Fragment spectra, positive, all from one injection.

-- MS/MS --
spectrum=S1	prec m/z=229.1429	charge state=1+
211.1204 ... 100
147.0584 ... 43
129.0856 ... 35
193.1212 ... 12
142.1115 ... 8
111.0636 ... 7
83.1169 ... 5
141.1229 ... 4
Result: Best ion formula, uncertain: C12H21O4+. This scan alone may not settle the call. Much of the strong signal is not assigned to this ion. Retention time: 5.8 min.

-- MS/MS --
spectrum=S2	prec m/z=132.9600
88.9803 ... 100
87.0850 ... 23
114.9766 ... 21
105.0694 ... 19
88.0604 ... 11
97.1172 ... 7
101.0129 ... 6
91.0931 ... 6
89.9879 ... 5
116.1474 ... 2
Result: Reads as inorganic or metal-containing ion. This scan alone may not settle the call. Retention time: 5.7 min.

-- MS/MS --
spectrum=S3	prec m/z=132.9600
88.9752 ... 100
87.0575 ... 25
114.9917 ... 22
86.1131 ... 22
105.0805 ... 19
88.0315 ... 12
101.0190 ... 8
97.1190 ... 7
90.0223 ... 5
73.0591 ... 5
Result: Reads as inorganic or metal-containing ion. This scan alone may not settle the call. Retention time: 5.7 min.

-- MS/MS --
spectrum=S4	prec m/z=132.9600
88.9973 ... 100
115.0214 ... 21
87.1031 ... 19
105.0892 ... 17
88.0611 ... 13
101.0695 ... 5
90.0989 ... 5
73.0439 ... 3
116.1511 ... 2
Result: Reads as inorganic or metal-containing ion. This scan alone may not settle the call. Retention time: 5.7 min.

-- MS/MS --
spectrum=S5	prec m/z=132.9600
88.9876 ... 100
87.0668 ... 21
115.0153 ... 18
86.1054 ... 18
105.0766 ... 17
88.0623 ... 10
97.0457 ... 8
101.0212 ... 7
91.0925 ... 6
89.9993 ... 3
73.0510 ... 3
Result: Reads as inorganic or metal-containing ion. This scan alone may not settle the call. Retention time: 5.8 min.

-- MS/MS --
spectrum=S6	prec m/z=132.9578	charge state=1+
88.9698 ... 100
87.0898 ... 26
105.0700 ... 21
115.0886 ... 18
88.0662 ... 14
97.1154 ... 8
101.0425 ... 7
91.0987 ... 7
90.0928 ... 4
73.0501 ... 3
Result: Reads as inorganic or metal-containing ion. This scan alone may not settle the call. Retention time: 5.8 min.

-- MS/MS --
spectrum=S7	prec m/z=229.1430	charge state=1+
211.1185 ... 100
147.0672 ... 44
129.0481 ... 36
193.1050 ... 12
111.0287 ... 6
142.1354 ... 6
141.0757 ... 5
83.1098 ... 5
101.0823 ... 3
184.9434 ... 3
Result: Composition C12H21O4+; not identified further. This scan alone may not settle the call. Much of the strong signal is not assigned to this ion. Retention time: 5.7 min.

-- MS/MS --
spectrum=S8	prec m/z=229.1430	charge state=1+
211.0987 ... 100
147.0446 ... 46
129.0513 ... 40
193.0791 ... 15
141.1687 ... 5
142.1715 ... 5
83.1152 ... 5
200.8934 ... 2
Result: Best ion formula, uncertain: C12H21O4+. This scan alone may not settle the call. Much of the strong signal is not assigned to this ion. Retention time: 5.8 min.

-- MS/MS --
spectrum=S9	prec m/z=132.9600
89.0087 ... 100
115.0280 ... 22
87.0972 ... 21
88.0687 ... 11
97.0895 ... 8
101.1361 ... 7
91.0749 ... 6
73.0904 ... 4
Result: Reads as inorganic or metal-containing ion. This scan alone may not settle the call. Retention time: 5.7 min.

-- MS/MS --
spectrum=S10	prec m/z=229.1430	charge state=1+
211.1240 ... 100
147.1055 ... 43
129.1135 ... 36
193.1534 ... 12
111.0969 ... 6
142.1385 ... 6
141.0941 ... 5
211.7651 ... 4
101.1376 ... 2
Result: Composition C12H21O4+; not identified further. This scan alone may not settle the call. Much of the strong signal is not assigned to this ion. Retention time: 5.7 min.

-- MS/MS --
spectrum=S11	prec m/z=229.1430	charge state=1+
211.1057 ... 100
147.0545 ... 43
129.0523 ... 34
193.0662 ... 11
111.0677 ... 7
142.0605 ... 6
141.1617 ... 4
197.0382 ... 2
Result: Best ion formula, uncertain: C12H21O4+. This scan alone may not settle the call. Much of the strong signal is not assigned to this ion. Retention time: 5.7 min.

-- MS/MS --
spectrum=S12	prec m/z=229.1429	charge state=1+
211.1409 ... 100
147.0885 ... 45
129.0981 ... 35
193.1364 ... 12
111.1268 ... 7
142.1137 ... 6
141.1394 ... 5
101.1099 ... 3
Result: Best ion formula, uncertain: C12H21O4+. This scan alone may not settle the call. Much of the strong signal is not assigned to this ion. Retention time: 5.8 min.

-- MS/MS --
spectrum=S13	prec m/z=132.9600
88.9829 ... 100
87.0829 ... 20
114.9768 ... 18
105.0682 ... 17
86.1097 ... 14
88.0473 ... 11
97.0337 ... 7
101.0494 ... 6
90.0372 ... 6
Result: Reads as inorganic or metal-containing ion. This scan alone may not settle the call. Retention time: 5.8 min.

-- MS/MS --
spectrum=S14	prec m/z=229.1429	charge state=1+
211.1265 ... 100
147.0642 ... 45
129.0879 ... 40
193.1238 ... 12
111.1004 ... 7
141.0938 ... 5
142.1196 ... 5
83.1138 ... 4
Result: Best ion formula, uncertain: C12H21O4+. This scan alone may not settle the call. Much of the strong signal is not assigned to this ion. Retention time: 5.7 min.

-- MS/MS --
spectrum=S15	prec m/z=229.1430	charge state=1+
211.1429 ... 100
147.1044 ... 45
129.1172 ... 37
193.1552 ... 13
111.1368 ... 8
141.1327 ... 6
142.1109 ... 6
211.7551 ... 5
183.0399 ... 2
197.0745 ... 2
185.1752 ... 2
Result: Best ion formula, uncertain: C12H21O4+. This scan alone may not settle the call. Much of the strong signal is not assigned to this ion. Retention time: 5.7 min.

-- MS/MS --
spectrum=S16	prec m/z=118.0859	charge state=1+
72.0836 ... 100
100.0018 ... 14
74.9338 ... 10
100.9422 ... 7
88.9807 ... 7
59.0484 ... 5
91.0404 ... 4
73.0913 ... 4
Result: Composition C5H12NO2+; not identified further. Retention time: 5.7 min.

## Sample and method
Sample origin: Homo sapiens
Instrument: LTQ Orbitrap Velos (Thermo Scientific)
Study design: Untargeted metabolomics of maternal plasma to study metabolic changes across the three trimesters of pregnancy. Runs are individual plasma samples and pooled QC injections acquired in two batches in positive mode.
Material: maternal plasma
Dataset: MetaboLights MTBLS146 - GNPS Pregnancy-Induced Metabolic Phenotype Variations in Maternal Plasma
